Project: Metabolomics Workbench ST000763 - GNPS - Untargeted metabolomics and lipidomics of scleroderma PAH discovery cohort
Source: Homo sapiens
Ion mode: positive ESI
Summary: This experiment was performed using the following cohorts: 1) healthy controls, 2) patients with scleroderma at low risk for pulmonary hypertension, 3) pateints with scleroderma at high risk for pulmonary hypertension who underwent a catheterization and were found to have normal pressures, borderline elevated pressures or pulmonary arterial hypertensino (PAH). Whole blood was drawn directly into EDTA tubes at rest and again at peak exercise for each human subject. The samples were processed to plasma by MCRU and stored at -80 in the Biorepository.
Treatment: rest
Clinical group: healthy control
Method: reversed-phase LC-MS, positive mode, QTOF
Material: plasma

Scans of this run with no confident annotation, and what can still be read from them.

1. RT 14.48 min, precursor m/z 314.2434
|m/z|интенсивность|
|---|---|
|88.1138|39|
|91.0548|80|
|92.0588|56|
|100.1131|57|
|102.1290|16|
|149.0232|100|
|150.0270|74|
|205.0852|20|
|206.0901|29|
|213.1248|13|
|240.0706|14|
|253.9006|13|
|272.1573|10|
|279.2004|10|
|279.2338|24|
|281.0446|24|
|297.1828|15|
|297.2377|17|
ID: Small ions: 100.1131 C6H14N+, 91.0548 C7H7+. Commonly read as 91.0548 (benzyl or tropylium), though other structures fit. Formula: undetermined. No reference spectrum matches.

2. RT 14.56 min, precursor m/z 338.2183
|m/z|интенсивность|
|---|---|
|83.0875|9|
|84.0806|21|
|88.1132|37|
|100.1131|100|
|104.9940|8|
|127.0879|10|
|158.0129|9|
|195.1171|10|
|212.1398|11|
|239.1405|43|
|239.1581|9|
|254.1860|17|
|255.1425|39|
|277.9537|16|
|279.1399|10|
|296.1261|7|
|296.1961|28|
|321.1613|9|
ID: Small ions: 100.1131 C6H14N+, 88.1132 C5H14N+, 84.0806 C5H10N+. Commonly read as 84.0806 (lysine or pipecolate immonium), though other structures fit. Formula: undetermined. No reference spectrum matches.

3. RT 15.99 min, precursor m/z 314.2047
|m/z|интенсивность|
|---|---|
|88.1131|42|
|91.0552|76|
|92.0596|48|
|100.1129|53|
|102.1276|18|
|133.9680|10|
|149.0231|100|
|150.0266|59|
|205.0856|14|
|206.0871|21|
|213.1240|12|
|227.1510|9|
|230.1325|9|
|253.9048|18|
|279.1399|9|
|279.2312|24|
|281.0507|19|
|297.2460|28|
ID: Small ions: 102.1276 C6H16N+, 100.1129 C6H14N+, 91.0552 C7H7+, 88.1131 C5H14N+. Commonly read as 91.0552 (benzyl or tropylium), though other structures fit. Formula: undetermined. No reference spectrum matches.

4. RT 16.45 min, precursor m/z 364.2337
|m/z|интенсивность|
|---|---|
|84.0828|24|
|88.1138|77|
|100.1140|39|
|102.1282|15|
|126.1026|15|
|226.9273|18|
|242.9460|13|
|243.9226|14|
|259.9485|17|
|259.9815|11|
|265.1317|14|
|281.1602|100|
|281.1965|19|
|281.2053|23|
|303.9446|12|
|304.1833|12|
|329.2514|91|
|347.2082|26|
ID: Precursor loses NH3 to 347.2082. Small ions: 126.1026 C6H12N3+, 102.1282 C6H16N+. Formula: undetermined. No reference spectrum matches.

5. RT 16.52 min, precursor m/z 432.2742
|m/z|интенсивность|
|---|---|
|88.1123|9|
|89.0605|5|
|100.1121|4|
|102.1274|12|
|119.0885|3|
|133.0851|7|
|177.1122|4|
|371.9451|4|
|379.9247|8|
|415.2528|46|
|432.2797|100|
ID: Small ions: 102.1274 C6H16N+, 100.1121 C6H14N+, 89.0605 C4H9O2+, 88.1123 C5H14N+. Formula: undetermined. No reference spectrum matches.

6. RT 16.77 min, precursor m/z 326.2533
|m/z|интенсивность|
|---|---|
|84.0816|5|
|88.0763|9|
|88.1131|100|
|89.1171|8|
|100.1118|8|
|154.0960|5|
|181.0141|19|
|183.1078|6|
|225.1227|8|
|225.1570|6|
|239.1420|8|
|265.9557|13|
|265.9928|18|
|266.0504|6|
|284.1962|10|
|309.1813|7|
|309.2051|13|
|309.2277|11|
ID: Precursor loses NH3 to 309.2277. Small ions: 100.1118 C6H14N+, 88.1131 C5H14N+, 88.0763 C4H10NO+, 84.0816 C5H10N+. Formula: undetermined. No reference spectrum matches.

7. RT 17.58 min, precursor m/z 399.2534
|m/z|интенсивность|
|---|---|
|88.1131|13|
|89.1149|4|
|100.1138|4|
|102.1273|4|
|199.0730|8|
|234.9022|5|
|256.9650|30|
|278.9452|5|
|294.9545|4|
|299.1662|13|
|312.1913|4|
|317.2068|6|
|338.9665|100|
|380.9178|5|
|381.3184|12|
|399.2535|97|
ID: Ion formula probably C18H40O7P+.

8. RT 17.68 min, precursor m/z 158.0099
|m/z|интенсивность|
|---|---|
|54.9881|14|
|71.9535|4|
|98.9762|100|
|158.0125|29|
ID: Likely calcium adduct ion: CaC2H6N4O2+.

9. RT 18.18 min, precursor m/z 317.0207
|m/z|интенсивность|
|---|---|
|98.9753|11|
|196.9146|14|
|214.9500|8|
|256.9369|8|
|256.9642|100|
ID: Reads as inorganic or metal-containing ion.
